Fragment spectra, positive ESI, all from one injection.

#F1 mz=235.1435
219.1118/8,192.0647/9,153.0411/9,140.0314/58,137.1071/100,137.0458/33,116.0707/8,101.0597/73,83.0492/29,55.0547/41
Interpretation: Tentative composition C13H19N2O2+. Confidence 0.69. Observed at 32 s.
Peaks: m/z 219.1118 C12H15N2O2+ | m/z 137.1071 C8H13N2+ | m/z 116.0707 C5H10NO2+ | m/z 101.0597 C5H9O2+ | m/z 83.0492 C5H7O+ | m/z 55.0547 C4H7+

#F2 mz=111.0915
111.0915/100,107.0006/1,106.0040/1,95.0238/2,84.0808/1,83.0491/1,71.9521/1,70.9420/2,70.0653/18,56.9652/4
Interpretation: Tentative composition C6H11N2+. This spectrum alone may not be enough to confirm it. Confidence 0.84. Observed at 24 s.
Peaks: m/z 111.0915 precursor | m/z 84.0808 C5H10N+ | m/z 70.0653 C4H8N+

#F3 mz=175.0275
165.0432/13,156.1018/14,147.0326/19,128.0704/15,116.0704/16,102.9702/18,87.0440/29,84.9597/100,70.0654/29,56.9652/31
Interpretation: Likely calcium adduct ion: CaC5H11O4+. Confidence 0.51. Observed at 22 s.

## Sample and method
Organism or sample type: Mus musculus
Mass spectrometer: Q Exactive
Sample metadata: method: C18 reverse phase, positive mode, Q Exactive; latitude and longitude as deposited: 42.06 N, 87.67 W; material: stool; sleep: sleep deprivation; strain: C57BL/6N; time: surgery; treatment: BBS (control); extract: methanol-water (1:1)
Data set: ONR Primary - Stool
Accession: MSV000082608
